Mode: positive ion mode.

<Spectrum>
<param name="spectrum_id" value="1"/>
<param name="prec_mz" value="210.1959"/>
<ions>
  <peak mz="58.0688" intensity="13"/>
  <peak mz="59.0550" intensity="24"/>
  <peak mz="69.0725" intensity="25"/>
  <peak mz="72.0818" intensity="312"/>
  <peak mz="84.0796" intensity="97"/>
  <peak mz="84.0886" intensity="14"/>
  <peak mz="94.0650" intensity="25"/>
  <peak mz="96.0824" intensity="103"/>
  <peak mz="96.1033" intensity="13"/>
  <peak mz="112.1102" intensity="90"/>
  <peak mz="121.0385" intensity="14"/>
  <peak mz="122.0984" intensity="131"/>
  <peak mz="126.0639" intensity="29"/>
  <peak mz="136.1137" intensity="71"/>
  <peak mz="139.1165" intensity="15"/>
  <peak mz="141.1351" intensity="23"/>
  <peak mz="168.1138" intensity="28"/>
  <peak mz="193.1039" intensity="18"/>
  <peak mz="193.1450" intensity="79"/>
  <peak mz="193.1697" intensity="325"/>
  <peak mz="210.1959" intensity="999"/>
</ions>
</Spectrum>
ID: Precursor loses NH3 to 193.1697. Fragments with one fitting formula: 94.0650 C6H8N+. Formula: undetermined. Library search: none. tR 41 s.

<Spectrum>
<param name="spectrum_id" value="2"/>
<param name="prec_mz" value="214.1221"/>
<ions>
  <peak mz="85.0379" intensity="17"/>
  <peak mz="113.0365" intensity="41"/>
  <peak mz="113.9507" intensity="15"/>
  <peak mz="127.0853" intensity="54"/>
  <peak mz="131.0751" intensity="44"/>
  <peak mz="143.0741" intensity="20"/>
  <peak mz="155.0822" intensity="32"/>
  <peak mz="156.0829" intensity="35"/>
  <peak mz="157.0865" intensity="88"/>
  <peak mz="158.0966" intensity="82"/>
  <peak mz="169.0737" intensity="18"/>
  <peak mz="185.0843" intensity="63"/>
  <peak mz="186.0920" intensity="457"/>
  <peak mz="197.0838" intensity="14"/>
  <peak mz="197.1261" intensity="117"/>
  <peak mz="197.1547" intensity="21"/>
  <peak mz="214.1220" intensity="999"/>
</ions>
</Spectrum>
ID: Ion formula probably C14H16NO+. A better scan would help confirm this. Confidence 0.72. tR 46 s.
Structure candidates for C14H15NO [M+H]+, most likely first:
1-(3-methylbut-2-enyl)indole-3-carbaldehyde, CC(C)=CCn1cc(C=O)c2ccccc21: 0.28
6-(3-methylbut-2-enyl)-1H-indole-3-carbaldehyde, CC(C)=CCc1ccc2c(C=O)c[nH]c2c1: 0.07
1-(2-methylbut-3-en-2-yl)indole-3-carbaldehyde, C=CC(C)(C)n1cc(C=O)c2ccccc21: 0.06
1-(3-methylbut-2-enyl)indole-5-carbaldehyde, CC(C)=CCn1ccc2cc(C=O)ccc21: 0.03
none of these: 0.56
Peak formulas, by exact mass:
158.0966: C11H12N+ loss of C3H4O
185.0843: C12H11NO+•
186.0920: C12H12NO+ loss of C2H4
214.1220: C14H16NO+ (precursor)

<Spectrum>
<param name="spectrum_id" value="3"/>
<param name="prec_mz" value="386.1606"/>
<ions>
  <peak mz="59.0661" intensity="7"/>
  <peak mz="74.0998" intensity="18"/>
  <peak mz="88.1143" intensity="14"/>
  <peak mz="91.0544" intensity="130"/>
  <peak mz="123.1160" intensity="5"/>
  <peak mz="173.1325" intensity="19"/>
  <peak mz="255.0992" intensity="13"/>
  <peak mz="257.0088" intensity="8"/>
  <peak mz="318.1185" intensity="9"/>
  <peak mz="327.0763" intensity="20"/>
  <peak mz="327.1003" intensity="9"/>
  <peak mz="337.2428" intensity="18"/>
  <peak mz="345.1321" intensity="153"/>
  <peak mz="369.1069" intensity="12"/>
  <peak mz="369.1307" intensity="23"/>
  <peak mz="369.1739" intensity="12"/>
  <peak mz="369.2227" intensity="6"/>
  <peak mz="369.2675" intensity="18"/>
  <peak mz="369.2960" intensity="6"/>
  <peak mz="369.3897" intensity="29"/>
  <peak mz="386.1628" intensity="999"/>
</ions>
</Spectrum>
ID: Fragments with one fitting formula: 173.1325 C13H17+, 91.0544 C7H7+. Commonly read as 91.0544 (benzyl or tropylium), though other structures fit. Formula: undetermined. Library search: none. tR 62 s.

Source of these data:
Source: Mus musculus
Study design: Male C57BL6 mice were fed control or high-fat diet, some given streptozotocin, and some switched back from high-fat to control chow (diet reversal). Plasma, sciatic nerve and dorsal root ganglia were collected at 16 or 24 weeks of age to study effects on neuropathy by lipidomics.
Sample: time: 24 weeks of age; treatment: high-fat diet plus streptozotocin; material: dorsal root ganglia; strain: C57BL/6
Data set: Metabolomics Workbench ST000676 - GNPS - Effect of high fat diet and streptozotocin treatment on neuropathy
MassIVE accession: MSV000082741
